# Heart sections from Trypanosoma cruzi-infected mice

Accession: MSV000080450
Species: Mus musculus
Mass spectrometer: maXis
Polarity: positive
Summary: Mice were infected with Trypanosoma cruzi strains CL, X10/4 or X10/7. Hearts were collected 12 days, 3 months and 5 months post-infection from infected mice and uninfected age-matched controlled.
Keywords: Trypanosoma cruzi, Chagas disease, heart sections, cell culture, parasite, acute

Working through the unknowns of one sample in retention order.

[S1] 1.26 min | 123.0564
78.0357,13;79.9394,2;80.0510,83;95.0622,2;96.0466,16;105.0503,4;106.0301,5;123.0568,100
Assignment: Likely Nicotinamide, NC(=O)c1cccnc1 (C6H6N2O, [M+H]+). Class: Pyridines and derivatives. (p = 0.89).
Annotated peaks: 123.0568 C6H7N2O+ precursor | 106.0301 C6H4NO+ (NH3 lost) | 96.0466 C5H6NO+ (HCN lost) | 80.0510 C5H6N+ (HNCO lost) | 78.0357 C5H4N+ (CH3NO lost)
Chance of each structure for C6H6N2O [M+H]+: Nicotinamide, NC(=O)c1cccnc1, p=89% | none of these, p=11%

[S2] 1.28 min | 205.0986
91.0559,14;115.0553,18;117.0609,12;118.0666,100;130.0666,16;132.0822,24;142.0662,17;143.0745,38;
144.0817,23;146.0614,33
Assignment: Likely Tryptophan, NC(Cc1c[nH]c2ccccc12)C(=O)O (C11H12N2O2, [M+H]+). Class: Indoles and derivatives. (p = 0.72).
Annotated peaks: 146.0614 C9H8NO+ (C2H5NO lost) | 144.0817 C10H10N+ (CH3NO2 lost) | 142.0662 C10H8N+ (CH5NO2 lost) | 132.0822 C9H10N+ (C2H3NO2 lost) | 130.0666 C9H8N+ indolylmethyl (quinolinium) | 118.0666 C8H8N+ (C3H5NO2 lost) | 115.0553 C9H7+ (C2H6N2O2 lost) | 91.0559 C7H7+
Chance of each structure for C11H12N2O2 [M+H]+: Tryptophan, NC(Cc1c[nH]c2ccccc12)C(=O)O, p=72% | none of these, p=28%

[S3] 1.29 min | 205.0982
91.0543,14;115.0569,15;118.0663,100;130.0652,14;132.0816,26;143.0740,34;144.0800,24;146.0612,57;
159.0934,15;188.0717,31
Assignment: Tentatively Tryptophan, NC(Cc1c[nH]c2ccccc12)C(=O)O (C11H12N2O2, [M+H]+). Class: Indoles and derivatives. This scan alone may not settle the call. (p = 0.66).
Annotated peaks: 188.0717 C11H10NO2+ (NH3 lost) | 159.0934 C10H11N2+ (CH2O2 lost) | 146.0612 C9H8NO+ (C2H5NO lost) | 144.0800 C10H10N+ (CH3NO2 lost) | 132.0816 C9H10N+ (C2H3NO2 lost) | 130.0652 C9H8N+ (C2H5NO2 lost) | 118.0663 C8H8N+ (C3H5NO2 lost) | 91.0543 C7H7+
Chance of each structure for C11H12N2O2 [M+H]+: Tryptophan, NC(Cc1c[nH]c2ccccc12)C(=O)O, p=66% | none of these, p=34%

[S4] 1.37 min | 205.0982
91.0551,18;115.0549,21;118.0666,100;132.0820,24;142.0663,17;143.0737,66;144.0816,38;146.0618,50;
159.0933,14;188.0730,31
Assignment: Likely Tryptophan, NC(Cc1c[nH]c2ccccc12)C(=O)O (C11H12N2O2, [M+H]+). Class: Indoles and derivatives. (p = 0.71).
Annotated peaks: 188.0730 C11H10NO2+ (NH3 lost) | 159.0933 C10H11N2+ tryptophan immonium | 146.0618 C9H8NO+ (C2H5NO lost) | 144.0816 C10H10N+ (CH3NO2 lost) | 142.0663 C10H8N+ (CH5NO2 lost) | 132.0820 C9H10N+ (C2H3NO2 lost) | 118.0666 C8H8N+ (C3H5NO2 lost) | 115.0549 C9H7+ (C2H6N2O2 lost) | 91.0551 C7H7+
Chance of each structure for C11H12N2O2 [M+H]+: Tryptophan, NC(Cc1c[nH]c2ccccc12)C(=O)O, p=71% | none of these, p=29%

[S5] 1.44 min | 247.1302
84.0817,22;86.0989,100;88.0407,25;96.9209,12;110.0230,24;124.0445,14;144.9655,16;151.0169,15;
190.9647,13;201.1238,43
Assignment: Tentative composition C10H19N2O5+. Much of the strong signal is not assigned to this ion.

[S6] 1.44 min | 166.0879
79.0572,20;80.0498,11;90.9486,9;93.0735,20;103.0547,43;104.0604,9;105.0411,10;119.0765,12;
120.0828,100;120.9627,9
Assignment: Likely Phenylalanine, NC(Cc1ccccc1)C(=O)O (C9H11NO2, [M+H]+). This scan alone may not settle the call. (p = 0.72).
Annotated peaks: 120.0828 C8H10N+ phenylalanine immonium | 103.0547 C8H7+ (CH5NO2 lost) | 80.0498 C5H6N+ (C4H6O2 lost)
Chance of each structure for C9H11NO2 [M+H]+: Phenylalanine, NC(Cc1ccccc1)C(=O)O, p=72% | none of these, p=28%

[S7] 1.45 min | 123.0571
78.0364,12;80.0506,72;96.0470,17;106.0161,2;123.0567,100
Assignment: Tentatively Nicotinamide, NC(=O)c1cccnc1 (C6H6N2O, [M+H]+). This scan alone may not settle the call. (p = 0.56).
Annotated peaks: 123.0567 C6H7N2O+ precursor | 80.0506 C5H6N+ (HNCO lost)
Chance of each structure for C6H6N2O [M+H]+: Nicotinamide, NC(=O)c1cccnc1, p=56% | none of these, p=44%

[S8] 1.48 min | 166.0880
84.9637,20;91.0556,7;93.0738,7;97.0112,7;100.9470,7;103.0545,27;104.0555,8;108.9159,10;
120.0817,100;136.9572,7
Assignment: Likely Phenylalanine, NC(Cc1ccccc1)C(=O)O (C9H11NO2, [M+H]+). This scan alone may not settle the call. (p = 0.74).
Annotated peaks: 120.0817 C8H10N+ phenylalanine immonium | 103.0545 C8H7+ (CH5NO2 lost) | 91.0556 C7H7+ benzyl/tropylium
Chance of each structure for C9H11NO2 [M+H]+: Phenylalanine, NC(Cc1ccccc1)C(=O)O, p=74% | none of these, p=26%

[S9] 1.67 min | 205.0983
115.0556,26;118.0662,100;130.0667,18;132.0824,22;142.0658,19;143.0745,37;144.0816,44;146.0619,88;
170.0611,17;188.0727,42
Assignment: Likely Tryptophan, NC(Cc1c[nH]c2ccccc12)C(=O)O (C11H12N2O2, [M+H]+). Class: Indoles and derivatives. (p = 0.71).
Annotated peaks: 188.0727 C11H10NO2+ (NH3 lost) | 170.0611 C11H8NO+ (H2O + NH3 lost) | 146.0619 C9H8NO+ (C2H5NO lost) | 144.0816 C10H10N+ (CH3NO2 lost) | 142.0658 C10H8N+ (CH5NO2 lost) | 132.0824 C9H10N+ (C2H3NO2 lost) | 130.0667 C9H8N+ indolylmethyl (quinolinium) | 118.0662 C8H8N+ (C3H5NO2 lost) | 115.0556 C9H7+ (C2H6N2O2 lost)
Chance of each structure for C11H12N2O2 [M+H]+: Tryptophan, NC(Cc1c[nH]c2ccccc12)C(=O)O, p=71% | none of these, p=29%

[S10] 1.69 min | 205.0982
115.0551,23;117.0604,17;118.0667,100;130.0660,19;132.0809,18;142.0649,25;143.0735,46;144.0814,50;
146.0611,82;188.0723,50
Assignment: Likely Tryptophan, NC(Cc1c[nH]c2ccccc12)C(=O)O (C11H12N2O2, [M+H]+). Class: Indoles and derivatives. (p = 0.71).
Annotated peaks: 188.0723 C11H10NO2+ (NH3 lost) | 146.0611 C9H8NO+ (C2H5NO lost) | 144.0814 C10H10N+ (CH3NO2 lost) | 142.0649 C10H8N+ (CH5NO2 lost) | 132.0809 C9H10N+ (C2H3NO2 lost) | 130.0660 C9H8N+ indolylmethyl (quinolinium) | 118.0667 C8H8N+ (C3H5NO2 lost) | 115.0551 C9H7+ (C2H6N2O2 lost)
Chance of each structure for C11H12N2O2 [M+H]+: Tryptophan, NC(Cc1c[nH]c2ccccc12)C(=O)O, p=71% | none of these, p=29%

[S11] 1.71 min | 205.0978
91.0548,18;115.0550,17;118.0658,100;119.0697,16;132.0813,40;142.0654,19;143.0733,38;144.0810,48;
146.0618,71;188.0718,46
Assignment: Likely Tryptophan, NC(Cc1c[nH]c2ccccc12)C(=O)O (C11H12N2O2, [M+H]+). Class: Indoles and derivatives. (p = 0.72).
Annotated peaks: 188.0718 C11H10NO2+ (NH3 lost) | 146.0618 C9H8NO+ (C2H5NO lost) | 144.0810 C10H10N+ (CH3NO2 lost) | 142.0654 C10H8N+ (CH5NO2 lost) | 132.0813 C9H10N+ (C2H3NO2 lost) | 118.0658 C8H8N+ (C3H5NO2 lost) | 115.0550 C9H7+ (C2H6N2O2 lost) | 91.0548 C7H7+
Chance of each structure for C11H12N2O2 [M+H]+: Tryptophan, NC(Cc1c[nH]c2ccccc12)C(=O)O, p=72% | none of these, p=28%

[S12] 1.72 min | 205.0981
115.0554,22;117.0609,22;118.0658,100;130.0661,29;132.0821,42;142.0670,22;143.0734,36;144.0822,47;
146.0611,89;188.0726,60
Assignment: Likely Tryptophan, NC(Cc1c[nH]c2ccccc12)C(=O)O (C11H12N2O2, [M+H]+). Class: Indoles and derivatives. (p = 0.71).
Annotated peaks: 188.0726 C11H10NO2+ (NH3 lost) | 146.0611 C9H8NO+ (C2H5NO lost) | 144.0822 C10H10N+ (CH3NO2 lost) | 142.0670 C10H8N+ (CH5NO2 lost) | 132.0821 C9H10N+ (C2H3NO2 lost) | 130.0661 C9H8N+ indolylmethyl (quinolinium) | 118.0658 C8H8N+ (C3H5NO2 lost) | 115.0554 C9H7+ (C2H6N2O2 lost)
Chance of each structure for C11H12N2O2 [M+H]+: Tryptophan, NC(Cc1c[nH]c2ccccc12)C(=O)O, p=71% | none of these, p=29%

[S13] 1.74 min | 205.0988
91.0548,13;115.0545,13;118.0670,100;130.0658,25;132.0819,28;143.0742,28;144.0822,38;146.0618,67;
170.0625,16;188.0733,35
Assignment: Likely Tryptophan, NC(Cc1c[nH]c2ccccc12)C(=O)O (C11H12N2O2, [M+H]+). Class: Indoles and derivatives. (p = 0.71).
Annotated peaks: 188.0733 C11H10NO2+ (NH3 lost) | 170.0625 C11H8NO+ (H2O + NH3 lost) | 146.0618 C9H8NO+ (C2H5NO lost) | 144.0822 C10H10N+ (CH3NO2 lost) | 132.0819 C9H10N+ (C2H3NO2 lost) | 130.0658 C9H8N+ indolylmethyl (quinolinium) | 118.0670 C8H8N+ (C3H5NO2 lost) | 115.0545 C9H7+ (C2H6N2O2 lost) | 91.0548 C7H7+
Chance of each structure for C11H12N2O2 [M+H]+: Tryptophan, NC(Cc1c[nH]c2ccccc12)C(=O)O, p=71% | none of these, p=29%

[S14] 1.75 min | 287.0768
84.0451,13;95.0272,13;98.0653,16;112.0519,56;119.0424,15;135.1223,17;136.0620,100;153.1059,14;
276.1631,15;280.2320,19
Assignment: Tentative composition C11H12N4NaO4+. Another ion of the same compound would help confirm this.

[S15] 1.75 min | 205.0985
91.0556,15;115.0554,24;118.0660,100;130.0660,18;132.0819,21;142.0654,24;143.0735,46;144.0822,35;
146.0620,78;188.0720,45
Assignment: Tentatively Tryptophan, NC(Cc1c[nH]c2ccccc12)C(=O)O (C11H12N2O2, [M+H]+). Class: Indoles and derivatives. This scan alone may not settle the call. (p = 0.66).
Annotated peaks: 188.0720 C11H10NO2+ (NH3 lost) | 146.0620 C9H8NO+ (C2H5NO lost) | 144.0822 C10H10N+ (CH3NO2 lost) | 142.0654 C10H8N+ (CH5NO2 lost) | 132.0819 C9H10N+ (C2H3NO2 lost) | 130.0660 C9H8N+ (C2H5NO2 lost) | 118.0660 C8H8N+ (C3H5NO2 lost) | 115.0554 C9H7+ (C2H6N2O2 lost) | 91.0556 C7H7+
Chance of each structure for C11H12N2O2 [M+H]+: Tryptophan, NC(Cc1c[nH]c2ccccc12)C(=O)O, p=66% | none of these, p=34%

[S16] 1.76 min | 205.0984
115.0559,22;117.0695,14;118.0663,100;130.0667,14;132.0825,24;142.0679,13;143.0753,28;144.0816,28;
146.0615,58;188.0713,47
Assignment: Tentatively Tryptophan, NC(Cc1c[nH]c2ccccc12)C(=O)O (C11H12N2O2, [M+H]+). Class: Indoles and derivatives. This scan alone may not settle the call. (p = 0.66).
Annotated peaks: 188.0713 C11H10NO2+ (NH3 lost) | 146.0615 C9H8NO+ (C2H5NO lost) | 144.0816 C10H10N+ (CH3NO2 lost) | 132.0825 C9H10N+ (C2H3NO2 lost) | 130.0667 C9H8N+ (C2H5NO2 lost) | 118.0663 C8H8N+ (C3H5NO2 lost) | 117.0695 C9H9+ (C2H4N2O2 lost) | 115.0559 C9H7+ (C2H6N2O2 lost)
Chance of each structure for C11H12N2O2 [M+H]+: Tryptophan, NC(Cc1c[nH]c2ccccc12)C(=O)O, p=66% | none of these, p=34%

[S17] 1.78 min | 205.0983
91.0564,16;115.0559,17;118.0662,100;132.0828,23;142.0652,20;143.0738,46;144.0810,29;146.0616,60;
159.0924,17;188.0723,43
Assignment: Tentatively Tryptophan, NC(Cc1c[nH]c2ccccc12)C(=O)O (C11H12N2O2, [M+H]+). Class: Indoles and derivatives. This scan alone may not settle the call. (p = 0.67).
Annotated peaks: 188.0723 C11H10NO2+ (NH3 lost) | 159.0924 C10H11N2+ (CH2O2 lost) | 146.0616 C9H8NO+ (C2H5NO lost) | 144.0810 C10H10N+ (CH3NO2 lost) | 142.0652 C10H8N+ (CH5NO2 lost) | 132.0828 C9H10N+ (C2H3NO2 lost) | 118.0662 C8H8N+ (C3H5NO2 lost) | 115.0559 C9H7+ (C2H6N2O2 lost) | 91.0564 C7H7+
Chance of each structure for C11H12N2O2 [M+H]+: Tryptophan, NC(Cc1c[nH]c2ccccc12)C(=O)O, p=67% | none of these, p=33%

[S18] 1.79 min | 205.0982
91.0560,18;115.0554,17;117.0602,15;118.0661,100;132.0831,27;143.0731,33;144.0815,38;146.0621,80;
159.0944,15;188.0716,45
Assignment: Likely Tryptophan, NC(Cc1c[nH]c2ccccc12)C(=O)O (C11H12N2O2, [M+H]+). Class: Indoles and derivatives. (p = 0.71).
Annotated peaks: 188.0716 C11H10NO2+ (NH3 lost) | 159.0944 C10H11N2+ tryptophan immonium | 146.0621 C9H8NO+ (C2H5NO lost) | 144.0815 C10H10N+ (CH3NO2 lost) | 132.0831 C9H10N+ (C2H3NO2 lost) | 118.0661 C8H8N+ (C3H5NO2 lost) | 115.0554 C9H7+ (C2H6N2O2 lost) | 91.0560 C7H7+
Chance of each structure for C11H12N2O2 [M+H]+: Tryptophan, NC(Cc1c[nH]c2ccccc12)C(=O)O, p=71% | none of these, p=29%

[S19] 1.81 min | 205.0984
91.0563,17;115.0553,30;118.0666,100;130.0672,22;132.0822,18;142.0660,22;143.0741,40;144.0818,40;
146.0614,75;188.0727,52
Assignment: Likely Tryptophan, NC(Cc1c[nH]c2ccccc12)C(=O)O (C11H12N2O2, [M+H]+). Class: Indoles and derivatives. (p = 0.71).
Annotated peaks: 188.0727 C11H10NO2+ (NH3 lost) | 146.0614 C9H8NO+ (C2H5NO lost) | 144.0818 C10H10N+ (CH3NO2 lost) | 142.0660 C10H8N+ (CH5NO2 lost) | 132.0822 C9H10N+ (C2H3NO2 lost) | 130.0672 C9H8N+ indolylmethyl (quinolinium) | 118.0666 C8H8N+ (C3H5NO2 lost) | 115.0553 C9H7+ (C2H6N2O2 lost) | 91.0563 C7H7+
Chance of each structure for C11H12N2O2 [M+H]+: Tryptophan, NC(Cc1c[nH]c2ccccc12)C(=O)O, p=71% | none of these, p=29%

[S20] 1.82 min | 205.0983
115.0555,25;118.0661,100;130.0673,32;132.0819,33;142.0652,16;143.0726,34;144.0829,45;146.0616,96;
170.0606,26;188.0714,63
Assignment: Likely Tryptophan, NC(Cc1c[nH]c2ccccc12)C(=O)O (C11H12N2O2, [M+H]+). Class: Indoles and derivatives. (p = 0.71).
Annotated peaks: 188.0714 C11H10NO2+ (NH3 lost) | 170.0606 C11H8NO+ (H2O + NH3 lost) | 146.0616 C9H8NO+ (C2H5NO lost) | 144.0829 C10H10N+ (CH3NO2 lost) | 142.0652 C10H8N+ (CH5NO2 lost) | 132.0819 C9H10N+ (C2H3NO2 lost) | 130.0673 C9H8N+ indolylmethyl (quinolinium) | 118.0661 C8H8N+ (C3H5NO2 lost) | 115.0555 C9H7+ (C2H6N2O2 lost)
Chance of each structure for C11H12N2O2 [M+H]+: Tryptophan, NC(Cc1c[nH]c2ccccc12)C(=O)O, p=71% | none of these, p=29%

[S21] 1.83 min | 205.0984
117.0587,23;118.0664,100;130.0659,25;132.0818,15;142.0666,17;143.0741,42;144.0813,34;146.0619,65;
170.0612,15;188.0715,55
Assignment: Tentatively Tryptophan, NC(Cc1c[nH]c2ccccc12)C(=O)O (C11H12N2O2, [M+H]+). Class: Indoles and derivatives. This scan alone may not settle the call. (p = 0.67).
Annotated peaks: 188.0715 C11H10NO2+ (NH3 lost) | 170.0612 C11H8NO+ (H2O + NH3 lost) | 146.0619 C9H8NO+ (C2H5NO lost) | 144.0813 C10H10N+ (CH3NO2 lost) | 142.0666 C10H8N+ (CH5NO2 lost) | 132.0818 C9H10N+ (C2H3NO2 lost) | 130.0659 C9H8N+ (C2H5NO2 lost) | 118.0664 C8H8N+ (C3H5NO2 lost)
Chance of each structure for C11H12N2O2 [M+H]+: Tryptophan, NC(Cc1c[nH]c2ccccc12)C(=O)O, p=67% | none of these, p=33%

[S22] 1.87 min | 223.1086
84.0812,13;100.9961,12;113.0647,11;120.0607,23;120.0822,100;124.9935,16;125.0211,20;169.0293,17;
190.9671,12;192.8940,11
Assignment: The ion is C11H15N2O3+. This scan alone may not settle the call. Much of the strong signal is not assigned to this ion.

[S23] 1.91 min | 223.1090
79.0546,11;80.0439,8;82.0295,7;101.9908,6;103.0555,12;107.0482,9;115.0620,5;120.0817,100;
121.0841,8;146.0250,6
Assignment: Ion C11H15N2O3+, likely [M+H]+ of C11H14N2O3; structure open. Class: Carboxylic acids and derivatives. (p = 0.85).
Annotated peaks: 120.0817 C8H10N+ | 107.0482 C7H7O+ | 103.0555 C8H7+ | 82.0295 C4H4NO+ | 79.0546 C6H7+
Chance of each structure for C11H14N2O3 [M+H]+: Glycyl-phenylalanine, NCC(=O)NC(Cc1ccccc1)C(=O)O, p=23% | 2-(methylcarbamoylamino)-3-phenylpropanoic acid, CNC(=O)NC(Cc1ccccc1)C(=O)O, p=3% | none of these, p=74%

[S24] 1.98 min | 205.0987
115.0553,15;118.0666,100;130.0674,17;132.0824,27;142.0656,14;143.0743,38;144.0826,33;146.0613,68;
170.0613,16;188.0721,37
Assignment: [M+H]+ of C11H12N2O2; a weak lead is Tryptophan, NC(Cc1c[nH]c2ccccc12)C(=O)O or something close to it. This scan alone may not settle the call. (p = 0.56).
Annotated peaks: 188.0721 C11H10NO2+ (NH3 lost) | 170.0613 C11H8NO+ (H2O + NH3 lost) | 146.0613 C9H8NO+ (C2H5NO lost) | 144.0826 C10H10N+ (CH3NO2 lost) | 142.0656 C10H8N+ (CH5NO2 lost) | 132.0824 C9H10N+ (C2H3NO2 lost) | 130.0674 C9H8N+ (C2H5NO2 lost) | 118.0666 C8H8N+ (C3H5NO2 lost) | 115.0553 C9H7+ (C2H6N2O2 lost)
Chance of each structure for C11H12N2O2 [M+H]+: Tryptophan, NC(Cc1c[nH]c2ccccc12)C(=O)O, p=45% | none of these, p=55%

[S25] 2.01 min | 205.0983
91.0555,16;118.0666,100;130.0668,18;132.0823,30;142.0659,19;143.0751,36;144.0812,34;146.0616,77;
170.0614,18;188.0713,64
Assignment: Tentatively Tryptophan, NC(Cc1c[nH]c2ccccc12)C(=O)O (C11H12N2O2, [M+H]+). Class: Indoles and derivatives. This scan alone may not settle the call. (p = 0.65).
Annotated peaks: 188.0713 C11H10NO2+ (NH3 lost) | 170.0614 C11H8NO+ (H2O + NH3 lost) | 146.0616 C9H8NO+ (C2H5NO lost) | 144.0812 C10H10N+ (CH3NO2 lost) | 142.0659 C10H8N+ (CH5NO2 lost) | 132.0823 C9H10N+ (C2H3NO2 lost) | 130.0668 C9H8N+ (C2H5NO2 lost) | 118.0666 C8H8N+ (C3H5NO2 lost) | 91.0555 C7H7+
Chance of each structure for C11H12N2O2 [M+H]+: Tryptophan, NC(Cc1c[nH]c2ccccc12)C(=O)O, p=65% | none of these, p=35%

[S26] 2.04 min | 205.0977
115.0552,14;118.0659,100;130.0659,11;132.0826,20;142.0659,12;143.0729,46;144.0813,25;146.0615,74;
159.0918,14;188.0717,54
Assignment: Tentatively Tryptophan, NC(Cc1c[nH]c2ccccc12)C(=O)O (C11H12N2O2, [M+H]+). This scan alone may not settle the call. (p = 0.55).
Annotated peaks: 188.0717 C11H10NO2+ (NH3 lost) | 159.0918 C10H11N2+ (CH2O2 lost) | 146.0615 C9H8NO+ (C2H5NO lost) | 144.0813 C10H10N+ (CH3NO2 lost) | 142.0659 C10H8N+ (CH5NO2 lost) | 132.0826 C9H10N+ (C2H3NO2 lost) | 130.0659 C9H8N+ (C2H5NO2 lost) | 118.0659 C8H8N+ (C3H5NO2 lost) | 115.0552 C9H7+ (C2H6N2O2 lost)
Chance of each structure for C11H12N2O2 [M+H]+: Tryptophan, NC(Cc1c[nH]c2ccccc12)C(=O)O, p=55% | none of these, p=45%

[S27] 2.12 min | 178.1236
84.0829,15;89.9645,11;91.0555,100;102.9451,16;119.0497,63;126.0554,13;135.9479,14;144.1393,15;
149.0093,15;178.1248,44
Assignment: The ion is C11H16NO+. This scan alone may not settle the call. (p = 0.96).
Annotated peaks: 178.1248 C11H16NO+ precursor | 119.0497 C8H7O+ (C3H9N lost) | 91.0555 C7H7+ (C4H9NO lost) | 84.0829 C5H10N+ (C6H6O lost)
Chance of each structure for C11H16NO [M]+: (2-formylphenyl)methyl-trimethylazanium, C[N+](C)(C)Cc1ccccc1C=O, p=34% | (4-formylphenyl)methyl-trimethylazanium, C[N+](C)(C)Cc1ccc(C=O)cc1, p=22% | trimethyl-(2-oxo-1-phenylethyl)azanium, C[N+](C)(C)C(C=O)c1ccccc1, p=5% | trimethyl(phenacyl)azanium, C[N+](C)(C)CC(=O)c1ccccc1, p=4% | none of these, p=35%

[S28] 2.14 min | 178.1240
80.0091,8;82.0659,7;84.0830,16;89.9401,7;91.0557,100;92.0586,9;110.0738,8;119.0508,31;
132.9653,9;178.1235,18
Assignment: The ion is C11H16NO+. This scan alone may not settle the call. (p = 0.92).
Annotated peaks: 178.1235 C11H16NO+ precursor | 119.0508 C8H7O+ (C3H9N lost) | 91.0557 C7H7+ (C4H9NO lost) | 84.0830 C5H10N+ (C6H6O lost) | 82.0659 C5H8N+ (C6H8O lost)
Chance of each structure for C11H16NO [M]+: (2-formylphenyl)methyl-trimethylazanium, C[N+](C)(C)Cc1ccccc1C=O, p=31% | (4-formylphenyl)methyl-trimethylazanium, C[N+](C)(C)Cc1ccc(C=O)cc1, p=20% | trimethyl-(2-oxo-1-phenylethyl)azanium, C[N+](C)(C)C(C=O)c1ccccc1, p=4% | trimethyl(phenacyl)azanium, C[N+](C)(C)CC(=O)c1ccccc1, p=4% | none of these, p=41%

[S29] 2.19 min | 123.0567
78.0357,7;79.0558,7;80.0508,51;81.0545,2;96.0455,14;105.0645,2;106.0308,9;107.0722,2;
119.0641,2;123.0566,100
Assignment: Tentatively Nicotinamide, NC(=O)c1cccnc1 (C6H6N2O, [M+H]+). This scan alone may not settle the call. (p = 0.62).
Annotated peaks: 123.0566 C6H7N2O+ precursor | 106.0308 C6H4NO+ (NH3 lost) | 96.0455 C5H6NO+ (HCN lost) | 80.0508 C5H6N+ (HNCO lost) | 78.0357 C5H4N+ (CH3NO lost)
Chance of each structure for C6H6N2O [M+H]+: Nicotinamide, NC(=O)c1cccnc1, p=62% | none of these, p=38%

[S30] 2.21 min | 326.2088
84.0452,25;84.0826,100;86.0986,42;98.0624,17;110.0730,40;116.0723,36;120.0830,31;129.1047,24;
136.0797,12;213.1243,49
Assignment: Ion C16H28N3O4+, likely [M+H]+ of C16H27N3O4; structure open. This scan alone may not settle the call. (p = 0.70).
Annotated peaks: 213.1243 C10H17N2O3+ | 129.1047 C6H13N2O+ | 120.0830 C8H10N+ | 116.0723 C5H10NO2+ | 110.0730 C5H8N3+ | 98.0624 C5H8NO+ | 86.0986 C5H12N+ | 84.0826 C5H10N+ | 84.0452 C4H6NO+
Chance of each structure for C16H27N3O4 [M+H]+: Ile-Pro-Pro, CCC(C)C(N)C(=O)N1CCCC1C(=O)N1CCCC1C(=O)O, p=24% | Leu-Pro-Pro, CC(C)CC(N)C(=O)N1CCCC1C(=O)N1CCCC1C(=O)O, p=15% | none of these, p=61%
